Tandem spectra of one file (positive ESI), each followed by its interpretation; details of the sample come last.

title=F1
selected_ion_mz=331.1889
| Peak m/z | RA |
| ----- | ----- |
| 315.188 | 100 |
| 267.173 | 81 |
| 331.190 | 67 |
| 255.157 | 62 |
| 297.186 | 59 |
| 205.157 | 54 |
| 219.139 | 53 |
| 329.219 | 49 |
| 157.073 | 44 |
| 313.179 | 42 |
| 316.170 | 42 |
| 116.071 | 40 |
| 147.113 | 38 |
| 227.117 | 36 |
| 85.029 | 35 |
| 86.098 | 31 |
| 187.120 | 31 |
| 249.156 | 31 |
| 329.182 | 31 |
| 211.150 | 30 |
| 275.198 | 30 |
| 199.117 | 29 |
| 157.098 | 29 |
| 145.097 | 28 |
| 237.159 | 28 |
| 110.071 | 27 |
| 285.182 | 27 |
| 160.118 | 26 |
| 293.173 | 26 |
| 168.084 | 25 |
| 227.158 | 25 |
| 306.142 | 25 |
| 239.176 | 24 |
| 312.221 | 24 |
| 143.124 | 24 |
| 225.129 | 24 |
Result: Mass differences fit H2O to 313.179, CH2O2 + H2O to 267.173. Low-mass fragments fit 116.071 C5H10NO2+, 85.029 C4H5O2+. Formula: undetermined. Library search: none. RT 247 s.

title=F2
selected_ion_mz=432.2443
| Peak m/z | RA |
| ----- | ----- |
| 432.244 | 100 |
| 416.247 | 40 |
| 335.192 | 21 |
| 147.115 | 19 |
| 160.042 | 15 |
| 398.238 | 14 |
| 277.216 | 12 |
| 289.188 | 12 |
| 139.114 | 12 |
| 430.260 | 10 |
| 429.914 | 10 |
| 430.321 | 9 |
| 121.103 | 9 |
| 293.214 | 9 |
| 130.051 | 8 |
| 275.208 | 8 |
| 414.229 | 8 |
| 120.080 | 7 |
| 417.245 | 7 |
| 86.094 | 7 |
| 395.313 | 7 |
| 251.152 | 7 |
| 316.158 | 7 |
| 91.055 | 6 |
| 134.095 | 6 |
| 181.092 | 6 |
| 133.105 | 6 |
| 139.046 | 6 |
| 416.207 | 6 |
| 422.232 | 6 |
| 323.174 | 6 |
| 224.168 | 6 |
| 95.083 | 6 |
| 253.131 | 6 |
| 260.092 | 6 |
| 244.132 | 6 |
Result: Tentative composition C21H35N3NaO5+. This ion alone may not settle the call. RT 257 s.

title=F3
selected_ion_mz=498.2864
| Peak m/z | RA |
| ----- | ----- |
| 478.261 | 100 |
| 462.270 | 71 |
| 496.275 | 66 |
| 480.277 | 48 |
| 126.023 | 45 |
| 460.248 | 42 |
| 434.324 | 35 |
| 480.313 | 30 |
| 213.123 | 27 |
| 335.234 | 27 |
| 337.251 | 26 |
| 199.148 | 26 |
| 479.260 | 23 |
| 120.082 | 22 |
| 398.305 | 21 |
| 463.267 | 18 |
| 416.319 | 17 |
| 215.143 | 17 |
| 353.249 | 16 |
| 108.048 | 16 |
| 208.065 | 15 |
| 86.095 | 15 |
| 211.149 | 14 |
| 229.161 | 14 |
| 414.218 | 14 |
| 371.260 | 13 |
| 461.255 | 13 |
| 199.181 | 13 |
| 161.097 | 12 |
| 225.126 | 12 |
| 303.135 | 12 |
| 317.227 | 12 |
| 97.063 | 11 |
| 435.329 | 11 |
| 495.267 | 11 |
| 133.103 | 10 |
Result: Tentative composition C26H44NO6S+. RT 257 s.

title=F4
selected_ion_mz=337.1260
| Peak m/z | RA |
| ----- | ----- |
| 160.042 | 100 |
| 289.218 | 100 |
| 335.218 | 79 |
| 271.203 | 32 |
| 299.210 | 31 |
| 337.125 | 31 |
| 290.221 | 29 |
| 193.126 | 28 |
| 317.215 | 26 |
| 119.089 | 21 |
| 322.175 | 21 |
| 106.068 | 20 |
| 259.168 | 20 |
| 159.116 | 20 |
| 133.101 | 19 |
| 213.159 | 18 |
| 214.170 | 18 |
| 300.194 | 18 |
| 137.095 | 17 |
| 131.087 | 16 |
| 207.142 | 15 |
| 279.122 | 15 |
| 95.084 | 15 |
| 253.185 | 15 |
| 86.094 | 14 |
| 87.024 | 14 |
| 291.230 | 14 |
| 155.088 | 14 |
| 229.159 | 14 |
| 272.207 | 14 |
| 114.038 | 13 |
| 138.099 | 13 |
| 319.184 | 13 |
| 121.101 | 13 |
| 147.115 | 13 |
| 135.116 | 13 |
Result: Low-mass fragments fit 159.116 C12H15+, 133.101 C10H13+, 121.101 C9H13+. Formula: undetermined. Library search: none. RT 251 s.

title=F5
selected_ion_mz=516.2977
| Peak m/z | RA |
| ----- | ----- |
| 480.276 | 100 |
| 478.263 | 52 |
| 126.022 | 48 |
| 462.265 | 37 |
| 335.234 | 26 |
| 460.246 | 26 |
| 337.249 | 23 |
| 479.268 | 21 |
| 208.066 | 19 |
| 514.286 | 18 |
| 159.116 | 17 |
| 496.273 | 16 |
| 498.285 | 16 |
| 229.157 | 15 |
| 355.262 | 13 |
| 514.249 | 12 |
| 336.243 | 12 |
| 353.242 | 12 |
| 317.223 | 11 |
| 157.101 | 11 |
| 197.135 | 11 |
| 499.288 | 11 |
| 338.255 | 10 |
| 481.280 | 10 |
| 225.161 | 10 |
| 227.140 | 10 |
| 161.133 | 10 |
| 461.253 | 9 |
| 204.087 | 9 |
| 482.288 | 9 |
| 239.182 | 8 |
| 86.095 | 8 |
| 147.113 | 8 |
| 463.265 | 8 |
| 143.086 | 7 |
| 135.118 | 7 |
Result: [M+H]+ of C26H45NO7S; probably taurohyocholic acid, CC(CCC(=O)NCCS(=O)(=O)O)C1CCC2C3C(O)C(O)C4CC(O)CCC4(C)C3CCC12C or a near isomer. Class: Steroids and steroid derivatives. RT 258 s.
Peak assignments: 126.022 C2H8NO3S+; 143.086 C11H11+; 157.101 C12H13+; 159.116 C12H15+; 161.133 C12H17+; 197.135 C12H21S+; 204.087 C8H14NO5+; 239.182 C15H27S+; 336.243 C24H32O+•; 355.262 C24H35O2+ (C2H11NO5S lost); 460.246 C23H40O7S+•; 480.276 C26H42NO5S+ (2 H2O lost); 498.285 C26H44NO6S+ (H2O lost)
Chance of each structure for C26H45NO7S [M+H]+: taurohyocholic acid, CC(CCC(=O)NCCS(=O)(=O)O)C1CCC2C3C(O)C(O)C4CC(O)CCC4(C)C3CCC12C: 24%; CC(CCC(=O)NCCS(=O)(=O)O)C1CCC2C3CC(O)C4CC(O)CCC4(C)C3CC(O)C12C: 5%; CC(CCC(=O)NCCS(=O)(=O)O)C1CCC2C3(O)CCC4CC(O)CCC4(C)C3CC(O)C12C: 3%; not listed: 68%

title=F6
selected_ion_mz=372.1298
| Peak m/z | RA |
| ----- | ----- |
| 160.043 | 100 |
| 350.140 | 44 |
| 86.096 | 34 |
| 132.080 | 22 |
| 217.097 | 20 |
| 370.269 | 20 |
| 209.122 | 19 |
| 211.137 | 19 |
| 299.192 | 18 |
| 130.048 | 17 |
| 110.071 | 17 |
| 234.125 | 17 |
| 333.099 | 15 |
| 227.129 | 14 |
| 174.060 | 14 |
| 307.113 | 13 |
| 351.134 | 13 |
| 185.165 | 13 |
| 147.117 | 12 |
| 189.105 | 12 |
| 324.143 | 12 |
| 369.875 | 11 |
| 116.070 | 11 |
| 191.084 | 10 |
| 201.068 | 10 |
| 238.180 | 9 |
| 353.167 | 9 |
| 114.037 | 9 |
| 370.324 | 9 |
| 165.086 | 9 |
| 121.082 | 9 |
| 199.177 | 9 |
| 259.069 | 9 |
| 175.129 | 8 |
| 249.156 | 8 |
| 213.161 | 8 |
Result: Low-mass fragments fit 147.117 C11H15+, 132.080 C9H10N+, 116.070 C5H10NO2+, 86.096 C5H12N+. Often a marker: 86.096 (leucine or isoleucine immonium); isomers are possible. Formula: undetermined. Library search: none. RT 248 s.

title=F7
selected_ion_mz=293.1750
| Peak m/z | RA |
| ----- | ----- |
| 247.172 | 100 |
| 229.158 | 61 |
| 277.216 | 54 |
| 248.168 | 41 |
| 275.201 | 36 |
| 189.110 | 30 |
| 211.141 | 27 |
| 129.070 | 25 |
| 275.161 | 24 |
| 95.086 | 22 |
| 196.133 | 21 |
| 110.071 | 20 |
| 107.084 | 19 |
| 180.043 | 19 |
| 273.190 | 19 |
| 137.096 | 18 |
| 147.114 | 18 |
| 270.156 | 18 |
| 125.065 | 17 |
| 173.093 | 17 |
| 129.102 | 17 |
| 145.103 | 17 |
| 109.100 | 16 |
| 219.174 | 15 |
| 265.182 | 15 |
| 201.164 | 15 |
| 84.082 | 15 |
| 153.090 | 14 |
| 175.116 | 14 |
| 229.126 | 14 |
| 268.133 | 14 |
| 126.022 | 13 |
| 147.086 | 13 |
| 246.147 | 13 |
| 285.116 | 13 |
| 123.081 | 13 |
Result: Mass differences fit CH2O2 + H2O to 229.158, C2H2O3 to 219.174. Low-mass fragments fit 129.070 C10H9+, 123.081 C8H11O+, 95.086 C7H11+. Formula: undetermined. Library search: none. RT 254 s.

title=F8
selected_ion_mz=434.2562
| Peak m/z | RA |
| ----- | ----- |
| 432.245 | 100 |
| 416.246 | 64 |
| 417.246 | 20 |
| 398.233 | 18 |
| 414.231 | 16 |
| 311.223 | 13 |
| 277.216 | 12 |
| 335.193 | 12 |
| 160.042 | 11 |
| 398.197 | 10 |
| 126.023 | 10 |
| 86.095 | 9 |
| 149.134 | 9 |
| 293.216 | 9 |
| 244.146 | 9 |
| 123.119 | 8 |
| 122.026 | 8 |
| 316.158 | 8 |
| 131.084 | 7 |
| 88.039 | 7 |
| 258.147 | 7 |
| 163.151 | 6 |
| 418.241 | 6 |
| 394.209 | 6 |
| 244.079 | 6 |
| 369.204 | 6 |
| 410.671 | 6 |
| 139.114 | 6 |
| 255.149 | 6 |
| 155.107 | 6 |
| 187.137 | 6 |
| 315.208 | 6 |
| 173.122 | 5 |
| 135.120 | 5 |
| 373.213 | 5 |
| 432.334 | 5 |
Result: Mass differences fit H2O to 416.246. Low-mass fragments fit 155.107 C9H15O2+, 88.039 C3H6NO2+, 86.095 C5H12N+. Formula: undetermined. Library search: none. RT 258 s.

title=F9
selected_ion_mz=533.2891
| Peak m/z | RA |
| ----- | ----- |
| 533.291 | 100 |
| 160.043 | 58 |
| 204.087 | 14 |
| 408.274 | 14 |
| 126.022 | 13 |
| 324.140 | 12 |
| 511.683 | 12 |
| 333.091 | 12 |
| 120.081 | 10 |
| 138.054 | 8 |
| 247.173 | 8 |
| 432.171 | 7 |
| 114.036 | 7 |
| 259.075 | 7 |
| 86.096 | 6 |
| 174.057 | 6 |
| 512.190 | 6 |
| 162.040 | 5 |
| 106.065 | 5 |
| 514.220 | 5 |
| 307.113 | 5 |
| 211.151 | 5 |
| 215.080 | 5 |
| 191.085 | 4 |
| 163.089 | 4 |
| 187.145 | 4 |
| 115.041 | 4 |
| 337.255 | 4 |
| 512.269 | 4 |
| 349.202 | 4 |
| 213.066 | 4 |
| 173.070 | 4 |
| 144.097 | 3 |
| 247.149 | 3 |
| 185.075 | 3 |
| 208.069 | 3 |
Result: Low-mass fragments fit 120.081 C8H10N+, 106.065 C7H8N+, 86.096 C5H12N+. Often a marker: 120.081 (phenylalanine immonium); isomers are possible. Formula: undetermined. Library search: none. RT 257 s.

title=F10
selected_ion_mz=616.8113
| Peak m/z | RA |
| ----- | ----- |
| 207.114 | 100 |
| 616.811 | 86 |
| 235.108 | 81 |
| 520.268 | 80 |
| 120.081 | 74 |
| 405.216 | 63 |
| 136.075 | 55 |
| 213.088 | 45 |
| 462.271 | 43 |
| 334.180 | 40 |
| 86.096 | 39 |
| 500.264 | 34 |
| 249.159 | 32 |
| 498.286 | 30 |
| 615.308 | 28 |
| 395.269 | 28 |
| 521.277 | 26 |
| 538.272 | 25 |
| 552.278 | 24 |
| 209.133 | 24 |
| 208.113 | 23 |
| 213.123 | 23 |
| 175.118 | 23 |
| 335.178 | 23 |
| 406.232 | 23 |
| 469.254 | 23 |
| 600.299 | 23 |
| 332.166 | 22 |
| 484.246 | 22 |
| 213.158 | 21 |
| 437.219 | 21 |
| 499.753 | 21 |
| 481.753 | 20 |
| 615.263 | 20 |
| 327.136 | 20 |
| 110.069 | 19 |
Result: Low-mass fragments fit 120.081 C8H10N+, 86.096 C5H12N+. Often a marker: 120.081 (phenylalanine immonium), 86.096 (leucine or isoleucine immonium); isomers are possible. Formula: undetermined. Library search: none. RT 252 s.

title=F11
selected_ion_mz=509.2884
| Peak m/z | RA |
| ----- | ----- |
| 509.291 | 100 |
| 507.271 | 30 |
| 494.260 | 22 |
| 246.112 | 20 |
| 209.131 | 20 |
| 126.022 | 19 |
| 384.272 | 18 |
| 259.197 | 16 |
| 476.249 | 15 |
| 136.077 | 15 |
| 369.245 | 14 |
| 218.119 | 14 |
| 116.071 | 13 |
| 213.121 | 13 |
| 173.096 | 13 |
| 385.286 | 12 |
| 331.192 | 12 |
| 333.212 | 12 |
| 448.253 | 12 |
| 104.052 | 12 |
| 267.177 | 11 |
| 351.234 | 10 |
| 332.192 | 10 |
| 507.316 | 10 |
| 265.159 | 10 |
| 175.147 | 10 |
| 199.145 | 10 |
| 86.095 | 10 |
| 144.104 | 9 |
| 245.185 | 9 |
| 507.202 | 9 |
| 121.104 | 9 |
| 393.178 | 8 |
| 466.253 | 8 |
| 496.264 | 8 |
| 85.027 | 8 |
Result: Likely formula C23H44N2O8S ([M+H]+, ion C23H45N2O8S+). This scan alone may not settle the call. RT 248 s.
Peak assignments: 85.027 C4H5O2+; 104.052 C4H10NS+; 116.071 C5H10NO2+; 126.022 C2H8NO3S+; 136.077 C8H10NO+; 173.096 C12H13O+; 199.145 C10H19N2O2+; 218.119 C13H16NO2+; 245.185 C12H25N2O3+; 246.112 C14H16NO3+; 267.177 C16H27OS+; 351.234 C21H35O2S+ (C2H10N2O6 lost); 369.245 C21H37O3S+ (C2H8N2O5 lost); 384.272 C21H38NO5+ (C2H7NO3S lost); 385.286 C21H41N2O2S+ (C2H4O6 lost); 509.291 C23H45N2O8S+ precursor
Chance of each structure for C23H44N2O8S [M+H]+: C[N+](C)(C)CC(CC(=O)[O-])OC(=O)CCCCCCCCCCCCC(=O)NCCS(=O)(=O)O (in silico): 17%; not listed: 83%

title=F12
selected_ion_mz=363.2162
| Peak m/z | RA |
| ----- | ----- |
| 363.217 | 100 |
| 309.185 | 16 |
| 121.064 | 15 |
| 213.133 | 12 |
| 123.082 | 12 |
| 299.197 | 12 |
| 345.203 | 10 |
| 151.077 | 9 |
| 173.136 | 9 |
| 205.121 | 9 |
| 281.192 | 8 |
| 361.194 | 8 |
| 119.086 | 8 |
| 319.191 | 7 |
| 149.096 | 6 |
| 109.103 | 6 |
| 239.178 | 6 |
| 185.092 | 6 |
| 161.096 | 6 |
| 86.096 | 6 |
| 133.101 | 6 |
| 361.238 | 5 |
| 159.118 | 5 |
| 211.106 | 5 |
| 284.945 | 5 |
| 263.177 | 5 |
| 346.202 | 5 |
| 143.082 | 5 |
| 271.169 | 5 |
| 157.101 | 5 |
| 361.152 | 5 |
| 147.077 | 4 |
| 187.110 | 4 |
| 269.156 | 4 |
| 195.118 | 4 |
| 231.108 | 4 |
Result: Mass differences fit 3 H2O to 309.185. Low-mass fragments fit 159.118 C12H15+, 157.101 C12H13+, 133.101 C10H13+, 119.086 C9H11+, 86.096 C5H12N+. Often a marker: 86.096 (leucine or isoleucine immonium); isomers are possible. Formula: undetermined. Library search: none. RT 255 s.

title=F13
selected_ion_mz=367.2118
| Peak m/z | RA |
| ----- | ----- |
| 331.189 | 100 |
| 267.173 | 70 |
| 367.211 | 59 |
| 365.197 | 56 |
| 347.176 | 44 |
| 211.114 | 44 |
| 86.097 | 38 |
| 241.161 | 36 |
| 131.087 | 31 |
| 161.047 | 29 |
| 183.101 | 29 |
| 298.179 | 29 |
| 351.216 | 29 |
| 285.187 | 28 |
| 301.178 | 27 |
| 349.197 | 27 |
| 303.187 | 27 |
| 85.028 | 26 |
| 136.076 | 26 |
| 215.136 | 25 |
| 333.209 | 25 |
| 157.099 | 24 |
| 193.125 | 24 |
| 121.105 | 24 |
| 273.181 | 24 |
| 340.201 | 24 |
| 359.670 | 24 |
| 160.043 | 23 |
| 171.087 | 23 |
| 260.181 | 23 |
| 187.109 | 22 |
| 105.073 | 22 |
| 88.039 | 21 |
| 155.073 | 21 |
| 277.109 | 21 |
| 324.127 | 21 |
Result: Mass differences fit HCN to 340.201, 2 H2O to 331.189. Low-mass fragments fit 171.087 C6H11N4O2+, 88.039 C3H6NO2+, 86.097 C5H12N+, 85.028 C4H5O2+. Often a marker: 86.097 (leucine or isoleucine immonium); isomers are possible. Formula: undetermined. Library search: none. RT 250 s.

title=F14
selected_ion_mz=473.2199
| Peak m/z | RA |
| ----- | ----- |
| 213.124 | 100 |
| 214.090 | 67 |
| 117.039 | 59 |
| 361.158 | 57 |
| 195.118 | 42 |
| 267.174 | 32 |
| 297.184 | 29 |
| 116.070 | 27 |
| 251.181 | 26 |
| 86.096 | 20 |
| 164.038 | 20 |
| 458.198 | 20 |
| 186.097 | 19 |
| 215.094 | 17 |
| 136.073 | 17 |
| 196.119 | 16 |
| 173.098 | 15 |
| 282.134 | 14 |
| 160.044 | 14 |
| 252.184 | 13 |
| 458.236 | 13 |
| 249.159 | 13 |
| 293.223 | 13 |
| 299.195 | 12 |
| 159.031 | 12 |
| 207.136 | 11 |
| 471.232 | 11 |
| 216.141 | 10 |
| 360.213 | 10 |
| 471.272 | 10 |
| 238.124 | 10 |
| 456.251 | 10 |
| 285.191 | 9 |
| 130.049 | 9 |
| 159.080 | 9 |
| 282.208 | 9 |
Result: Low-mass fragments fit 116.070 C5H10NO2+, 86.096 C5H12N+. Often a marker: 86.096 (leucine or isoleucine immonium); isomers are possible. Formula: undetermined. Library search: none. RT 263 s.

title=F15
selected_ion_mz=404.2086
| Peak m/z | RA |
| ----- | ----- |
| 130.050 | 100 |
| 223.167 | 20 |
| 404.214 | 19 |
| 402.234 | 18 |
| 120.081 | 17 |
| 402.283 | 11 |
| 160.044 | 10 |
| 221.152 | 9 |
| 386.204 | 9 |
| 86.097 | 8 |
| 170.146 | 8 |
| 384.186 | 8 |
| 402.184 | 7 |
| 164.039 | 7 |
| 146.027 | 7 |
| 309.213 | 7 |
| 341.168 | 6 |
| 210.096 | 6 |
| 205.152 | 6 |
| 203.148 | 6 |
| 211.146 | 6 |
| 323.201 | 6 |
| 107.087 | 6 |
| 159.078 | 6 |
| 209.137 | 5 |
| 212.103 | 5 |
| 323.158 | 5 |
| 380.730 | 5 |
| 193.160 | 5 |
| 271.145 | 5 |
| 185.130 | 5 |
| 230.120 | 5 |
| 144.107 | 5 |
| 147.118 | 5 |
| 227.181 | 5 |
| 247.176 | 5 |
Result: Tentative composition C19H34NO6S+. This scan alone may not settle the call. RT 260 s.
Peak assignments: 86.097 C5H12N+; 120.081 C8H10N+; 130.050 C5H8NO3+; 146.027 C5H8NO2S+; 203.148 C11H23OS+; 209.137 C13H21S+ (C6H13NO6 lost); 210.096 C11H16NOS+ (C8H18O5 lost); 227.181 C17H23+ (C2H11NO6S lost); 230.120 C11H20NO2S+ (C8H14O4 lost); 404.214 C19H34NO6S+ precursor

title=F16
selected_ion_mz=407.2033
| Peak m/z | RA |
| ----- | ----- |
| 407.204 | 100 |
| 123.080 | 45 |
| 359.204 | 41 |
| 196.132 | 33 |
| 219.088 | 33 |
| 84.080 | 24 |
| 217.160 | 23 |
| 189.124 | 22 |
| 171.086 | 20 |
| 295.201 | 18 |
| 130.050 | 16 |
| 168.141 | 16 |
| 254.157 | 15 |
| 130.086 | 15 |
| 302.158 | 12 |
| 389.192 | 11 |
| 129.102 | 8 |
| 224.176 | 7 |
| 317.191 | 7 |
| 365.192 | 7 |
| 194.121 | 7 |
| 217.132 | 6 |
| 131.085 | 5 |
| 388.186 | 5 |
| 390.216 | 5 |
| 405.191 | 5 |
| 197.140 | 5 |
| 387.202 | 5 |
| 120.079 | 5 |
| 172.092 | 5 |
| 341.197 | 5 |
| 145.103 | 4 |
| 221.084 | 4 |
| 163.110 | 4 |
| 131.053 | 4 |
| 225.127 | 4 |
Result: Likely formula C18H34N2O4S2 ([M+H]+, ion C18H35N2O4S2+). Class: Carboxylic acids and derivatives. This scan alone may not settle the call. RT 264 s.
Peak assignments: 84.080 C5H10N+; 123.080 C8H11O+; 129.102 C6H13N2O+; 130.050 C5H8NO3+; 130.086 C6H12NO2+; 131.085 C10H11+; 189.124 C8H17N2O3+; 194.121 C8H20NO2S+; 196.132 C11H18NO2+; 217.132 C13H17N2O+ (C5H18O3S2 lost); 217.160 C15H21O+ (C3H14N2O3S2 lost); 219.088 C10H19OS2+ (C8H16N2O3 lost); 221.084 C9H17O4S+ (C9H18N2S lost); 225.127 C8H21N2O3S+ (C10H14OS lost); 254.157 C14H24NOS+ (C4H11NO3S lost); 295.201 C16H27N2O3+ (C2H8OS2 lost); 302.158 C18H24NOS+ (H11NO3S lost); 317.191 C15H29N2O3S+ (C3H6OS lost); 365.192 C16H33N2O3S2+ (C2H2O lost); 388.186 C18H32N2O3S2+•; 389.192 C18H33N2O3S2+ (H2O lost); 407.204 C18H35N2O4S2+ precursor
Chance of each structure for C18H34N2O4S2 [M+H]+: CSCCC(CCCCC(=O)NCCCCC(NC(C)=O)C(=O)O)SC (in silico): 10%; not listed: 90%

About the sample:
Sample origin: Mus musculus
Acquired on: maXis
Preparation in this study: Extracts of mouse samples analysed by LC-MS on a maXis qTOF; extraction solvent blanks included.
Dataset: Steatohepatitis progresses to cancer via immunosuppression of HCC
